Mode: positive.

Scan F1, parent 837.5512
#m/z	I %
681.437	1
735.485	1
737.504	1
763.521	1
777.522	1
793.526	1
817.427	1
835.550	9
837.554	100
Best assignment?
Ion formula probably C50H77O10+. tR 538 s.

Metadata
Acquired on: LTQ Orbitrap Elite
Study design: Non-targeted LC-MS/MS of the exometabolome of an Ostreopsis dinoflagellate culture. Supernatant was extracted on PPL cartridges at pH 2 and pH 8 and compared with blanks and a palytoxin standard.
Run details: method: HCD 25 fragmentation; run type: blank
Study: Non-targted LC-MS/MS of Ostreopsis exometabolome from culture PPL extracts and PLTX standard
Keywords: Ostreopsis, DOM, exometabolome
